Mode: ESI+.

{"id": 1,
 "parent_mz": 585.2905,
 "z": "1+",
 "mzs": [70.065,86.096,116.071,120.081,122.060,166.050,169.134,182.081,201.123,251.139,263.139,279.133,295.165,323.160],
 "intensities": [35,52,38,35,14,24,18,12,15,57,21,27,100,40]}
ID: Small ions: 169.134 C9H17N2O+, 120.081 C8H10N+, 116.071 C5H10NO2+, 86.096 C5H12N+, 70.065 C4H8N+. Often a marker: 120.081 (phenylalanine immonium), 86.096 (leucine or isoleucine immonium), 70.065 (proline immonium); isomers are possible. Eluted at 180 s.

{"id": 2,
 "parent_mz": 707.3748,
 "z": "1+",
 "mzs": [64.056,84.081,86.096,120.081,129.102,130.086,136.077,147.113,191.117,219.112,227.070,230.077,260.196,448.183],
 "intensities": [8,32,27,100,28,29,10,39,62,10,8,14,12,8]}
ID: Small ions: 147.113 C6H15N2O2+, 130.086 C6H12NO2+, 120.081 C8H10N+, 86.096 C5H12N+, 84.081 C5H10N+. Often a marker: 120.081 (phenylalanine immonium), 86.096 (leucine or isoleucine immonium), 84.081 (lysine or pipecolate immonium); isomers are possible. Eluted at 135 s.

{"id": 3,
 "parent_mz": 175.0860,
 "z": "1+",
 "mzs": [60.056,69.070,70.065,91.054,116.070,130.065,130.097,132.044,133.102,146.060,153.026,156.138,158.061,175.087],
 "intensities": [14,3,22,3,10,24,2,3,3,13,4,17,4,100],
 "ion": ["","","C4H8N+","C7H7+ (loss of C3H4N2O)","","C9H8N+ (loss of CH3NO)","","C8H6NO+ (loss of C2H5N)","","C9H8NO+ (loss of CH3N)","","","C10H8NO+ (loss of NH3)","C10H11N2O+ (precursor)"]}
ID: Ion formula probably C10H11N2O+. Eluted at 114 s.

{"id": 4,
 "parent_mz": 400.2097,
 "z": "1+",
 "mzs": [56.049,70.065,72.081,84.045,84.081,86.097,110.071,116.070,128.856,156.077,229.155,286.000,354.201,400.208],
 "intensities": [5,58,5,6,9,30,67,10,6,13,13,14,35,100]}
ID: Small ions: 156.077 C6H10N3O2+, 116.070 C5H10NO2+, 110.071 C5H8N3+, 86.097 C5H12N+, 84.081 C5H10N+, 84.045 C4H6NO+, 72.081 C4H10N+, 70.065 C4H8N+, 56.049 C3H6N+. Often a marker: 110.071 (histidine immonium), 86.097 (leucine or isoleucine immonium), 70.065 (proline immonium); isomers are possible. Eluted at 115 s.

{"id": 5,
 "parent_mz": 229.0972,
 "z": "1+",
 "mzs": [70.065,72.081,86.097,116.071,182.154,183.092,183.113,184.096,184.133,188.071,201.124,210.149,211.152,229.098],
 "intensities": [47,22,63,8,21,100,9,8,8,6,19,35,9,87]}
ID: Ion formula C13H13N2O2+; adduct and structure open. Eluted at 138 s.

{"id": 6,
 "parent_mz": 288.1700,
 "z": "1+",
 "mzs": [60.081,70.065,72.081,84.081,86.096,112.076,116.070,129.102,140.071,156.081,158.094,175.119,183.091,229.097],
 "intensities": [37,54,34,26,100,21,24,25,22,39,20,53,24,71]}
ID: Candidate ion formulas, none certain: C16H22N3O2+ 0.47. Mass differences fit C3H9N to 229.097. Small ions: 156.081 C11H10N+, 140.071 C7H10NO2+, 129.102 C6H13N2O+, 116.070 C5H10NO2+, 112.076 C6H10NO+, 86.096 C5H12N+, 84.081 C5H10N+, 72.081 C4H10N+, 70.065 C4H8N+, 60.081 C3H10N+. Often a marker: 86.096 (leucine or isoleucine immonium), 84.081 (lysine or pipecolate immonium), 70.065 (proline immonium); isomers are possible. Eluted at 122 s.

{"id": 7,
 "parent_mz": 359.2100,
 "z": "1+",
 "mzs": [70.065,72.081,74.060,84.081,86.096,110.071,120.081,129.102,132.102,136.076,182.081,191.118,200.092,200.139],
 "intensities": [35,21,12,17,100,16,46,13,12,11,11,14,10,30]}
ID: Candidate ion formulas, none certain: C16H31N4O3S+ 0.23. Small ions: 136.076 C8H10NO+, 132.102 C6H14NO2+, 129.102 C6H13N2O+, 120.081 C8H10N+, 110.071 C5H8N3+, 86.096 C5H12N+, 84.081 C5H10N+, 74.060 C3H8NO+, 72.081 C4H10N+, 70.065 C4H8N+. Often a marker: 120.081 (phenylalanine immonium), 110.071 (histidine immonium), 86.096 (leucine or isoleucine immonium); isomers are possible. Eluted at 152 s.

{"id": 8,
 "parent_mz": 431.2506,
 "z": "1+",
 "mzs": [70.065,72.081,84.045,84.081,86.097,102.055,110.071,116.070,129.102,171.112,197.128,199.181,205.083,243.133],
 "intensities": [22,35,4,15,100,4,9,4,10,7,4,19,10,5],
 "ion": ["C4H8N+","C4H10N+","C4H6NO+","C5H10N+","C5H12N+","C4H8NO2+","C5H8N3+","C5H10NO2+","C6H13N2O+","C8H15N2O2+","C10H17N2O2+","C11H23N2O+","C7H13N2O5+","C11H19N2O4+"]}
ID: Tentatively CCC(C)C(N)C(=O)NC(C)C(=O)NC(C(=O)NC(CCC(=O)O)C(=O)O)C(C)C or a related isomer (C19H34N4O7, [M+H]+). Eluted at 131 s.

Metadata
Source: Homo sapiens
Instrument: Q Exactive
Preparation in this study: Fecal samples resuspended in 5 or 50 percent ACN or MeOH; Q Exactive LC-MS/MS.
This injection: extract: 50% acetonitrile; material: feces
Study: Fecal characterization test dataset
